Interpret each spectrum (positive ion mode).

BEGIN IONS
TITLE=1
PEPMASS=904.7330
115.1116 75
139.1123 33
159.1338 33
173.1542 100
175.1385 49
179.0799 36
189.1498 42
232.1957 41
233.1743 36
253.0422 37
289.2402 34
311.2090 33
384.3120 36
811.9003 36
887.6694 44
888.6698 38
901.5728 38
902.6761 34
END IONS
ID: Ion formula probably C58H98NO6+. This scan alone may not settle the call. It comes off at 7.9 min.
Fragment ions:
- m/z 115.1116 C7H15O+
- m/z 139.1123 C9H15O+
- m/z 173.1542 C10H21O2+
- m/z 233.1743 C12H25O4+
- m/z 384.3120 C22H42NO4+

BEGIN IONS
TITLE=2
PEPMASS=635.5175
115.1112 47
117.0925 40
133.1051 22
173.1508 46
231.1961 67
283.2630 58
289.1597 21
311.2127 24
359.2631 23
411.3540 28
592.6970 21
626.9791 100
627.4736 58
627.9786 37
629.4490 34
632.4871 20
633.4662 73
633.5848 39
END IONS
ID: Ion formula probably C39H71O6+. This scan alone may not settle the call. It comes off at 9.0 min.

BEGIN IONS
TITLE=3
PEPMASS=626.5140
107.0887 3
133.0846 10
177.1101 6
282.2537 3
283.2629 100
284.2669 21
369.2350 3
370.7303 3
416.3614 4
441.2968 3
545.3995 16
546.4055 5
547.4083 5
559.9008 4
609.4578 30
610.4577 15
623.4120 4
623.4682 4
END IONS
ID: Ion formula probably C33H72NO9+. It comes off at 7.6 min.
Fragment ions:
- m/z 283.2629 C18H35O2+
Possible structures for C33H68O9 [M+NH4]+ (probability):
- 0.25 CCCCCCCCCCCCCCCCCOCCOCCOCCOCCOCCOCCOCCOCCO
- 0.03 CCCCCCCCCCCCCCCCOCCOCCOCCOCCOCCOCCOCCOCCOC
- 0.72 something else

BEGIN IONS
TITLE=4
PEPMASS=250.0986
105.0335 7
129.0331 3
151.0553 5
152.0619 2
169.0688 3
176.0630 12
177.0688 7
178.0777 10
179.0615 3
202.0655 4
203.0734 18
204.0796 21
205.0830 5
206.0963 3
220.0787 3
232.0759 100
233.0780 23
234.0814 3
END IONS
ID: Reads as metal adduct ion. It comes off at 7.3 min.

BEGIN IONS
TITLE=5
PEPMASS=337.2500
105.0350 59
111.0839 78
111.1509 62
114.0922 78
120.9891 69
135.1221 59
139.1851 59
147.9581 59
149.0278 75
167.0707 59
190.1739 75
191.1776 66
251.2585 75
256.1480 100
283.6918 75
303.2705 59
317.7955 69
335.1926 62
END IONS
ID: Composition C22H34NaO+; not identified further. This ion alone may not settle the call. It comes off at 7.5 min.

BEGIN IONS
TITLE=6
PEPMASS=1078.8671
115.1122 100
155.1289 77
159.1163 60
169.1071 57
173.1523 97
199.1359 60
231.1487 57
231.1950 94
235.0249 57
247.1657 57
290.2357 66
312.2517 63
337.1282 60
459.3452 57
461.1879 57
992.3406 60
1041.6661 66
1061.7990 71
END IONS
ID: Ion formula probably C71H116NO6+. This scan alone may not settle the call. It comes off at 8.5 min.
Fragment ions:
- m/z 115.1122 C7H15O+
- m/z 159.1163 C12H15+
- m/z 173.1523 C10H21O2+
- m/z 231.1950 C13H27O3+
- m/z 247.1657 C16H23O2+
- m/z 312.2517 C18H34NO3+
- m/z 459.3452 C29H47O4+

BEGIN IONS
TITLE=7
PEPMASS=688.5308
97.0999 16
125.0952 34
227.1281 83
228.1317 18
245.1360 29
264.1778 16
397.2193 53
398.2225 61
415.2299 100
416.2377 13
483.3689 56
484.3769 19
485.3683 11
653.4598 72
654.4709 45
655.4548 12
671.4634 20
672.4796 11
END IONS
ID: Ion formula probably C38H74NO9+. Some main peaks are unassigned, so the spectrum may be mixed. It comes off at 8.3 min.

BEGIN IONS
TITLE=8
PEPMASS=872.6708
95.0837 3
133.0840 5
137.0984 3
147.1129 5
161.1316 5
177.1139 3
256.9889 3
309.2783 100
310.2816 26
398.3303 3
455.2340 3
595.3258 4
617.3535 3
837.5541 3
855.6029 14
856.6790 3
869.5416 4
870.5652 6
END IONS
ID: Ion formula probably C49H95NO9P+. This ion alone may not settle the call. It comes off at 7.6 min.
Fragment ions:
- m/z 161.1316 C12H17+
- m/z 309.2783 C20H37O2+

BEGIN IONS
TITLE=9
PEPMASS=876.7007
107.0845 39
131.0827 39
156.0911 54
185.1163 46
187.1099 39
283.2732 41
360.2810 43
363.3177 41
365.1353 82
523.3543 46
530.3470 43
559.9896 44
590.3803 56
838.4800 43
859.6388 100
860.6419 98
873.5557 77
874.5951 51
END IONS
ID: Ion formula probably C56H94NO6+. This scan alone may not settle the call. It comes off at 7.8 min.

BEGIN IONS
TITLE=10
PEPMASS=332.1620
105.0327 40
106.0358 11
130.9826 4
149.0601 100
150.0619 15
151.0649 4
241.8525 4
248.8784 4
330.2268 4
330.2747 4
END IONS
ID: Likely formula C16H23ClO4 ([M+NH4]+, ion C16H27ClNO4+). This scan alone may not settle the call. It comes off at 9.8 min.
Fragment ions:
- m/z 105.0327 C7H5O+
- m/z 149.0601 C9H9O2+ (loss of C7H18ClNO2)
Possible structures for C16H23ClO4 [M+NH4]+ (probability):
- 0.17 O=C(OCCOCCOCCCCCCl)c1ccccc1 (in silico)
- 0.83 something else

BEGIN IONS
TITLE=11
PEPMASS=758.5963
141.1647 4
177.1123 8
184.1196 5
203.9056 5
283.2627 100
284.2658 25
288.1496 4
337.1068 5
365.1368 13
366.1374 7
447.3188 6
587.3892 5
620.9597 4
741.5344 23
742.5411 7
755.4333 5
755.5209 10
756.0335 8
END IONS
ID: Tentatively the lipid PE 38:0 (C43H86NO8P, [M+H-H2O]+). This scan alone may not settle the call. It comes off at 7.5 min.
Fragment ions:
- m/z 141.1647 C10H21+
- m/z 283.2627 C18H35O2+
- m/z 447.3188 C24H48O5P+

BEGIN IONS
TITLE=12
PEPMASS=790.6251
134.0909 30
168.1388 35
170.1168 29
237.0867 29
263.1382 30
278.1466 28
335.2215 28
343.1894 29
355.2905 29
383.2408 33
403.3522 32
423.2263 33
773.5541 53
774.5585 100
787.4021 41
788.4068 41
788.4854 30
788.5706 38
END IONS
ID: Ion formula probably C44H89NO8P+. This scan alone may not settle the call. It comes off at 6.5 min.

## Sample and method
Source: Homo sapiens
Acquired on: maXis
Sample: material: skin swab
Data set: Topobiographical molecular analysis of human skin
